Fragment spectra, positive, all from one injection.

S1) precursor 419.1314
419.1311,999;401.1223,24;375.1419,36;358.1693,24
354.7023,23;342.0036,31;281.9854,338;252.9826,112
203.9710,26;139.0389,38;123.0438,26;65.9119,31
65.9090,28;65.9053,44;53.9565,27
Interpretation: Small ions: 139.0389 C7H7O3+, 123.0438 C7H7O2+. No confident formula. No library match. Eluted at 1.3 min.

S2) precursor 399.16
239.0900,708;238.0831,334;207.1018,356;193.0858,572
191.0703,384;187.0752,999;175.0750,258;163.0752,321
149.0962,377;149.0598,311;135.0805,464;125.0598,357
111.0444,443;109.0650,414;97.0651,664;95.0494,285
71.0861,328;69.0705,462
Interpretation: Small ions: 149.0962 C10H13O+, 135.0805 C9H11O+, 125.0598 C7H9O2+, 111.0444 C6H7O2+, 109.0650 C7H9O+, 97.0651 C6H9O+, 95.0494 C6H7O+, 71.0861 C5H11+. No confident formula. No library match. Eluted at 1.0 min.

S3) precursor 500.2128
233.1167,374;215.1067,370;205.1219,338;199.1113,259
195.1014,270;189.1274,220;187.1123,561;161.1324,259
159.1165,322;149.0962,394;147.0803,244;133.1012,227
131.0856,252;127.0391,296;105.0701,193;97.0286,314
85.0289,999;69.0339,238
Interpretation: Small ions: 161.1324 C12H17+, 149.0962 C10H13O+, 147.0803 C10H11O+, 133.1012 C10H13+, 131.0856 C10H11+, 127.0391 C6H7O3+, 105.0701 C8H9+, 97.0286 C5H5O2+, 85.0289 C4H5O2+, 69.0339 C4H5O+. No confident formula. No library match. Eluted at 1.2 min.

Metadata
Sample origin: Euphorbiaceae
Mass spectrometer: Q-Exactive Plus
Preparation in this study: Crude EtOAc extracts of plant material; LC-MS/MS on Q-Exactive Plus, data-dependent MS2, positive ionisation.
Material: plant crude extract
Setting: New Caledonia
Method: Q-Exactive Plus, ddMS2, positive mode
Extract: ethyl acetate
Title: New Caledonian Euphorbiaceae part2
MassIVE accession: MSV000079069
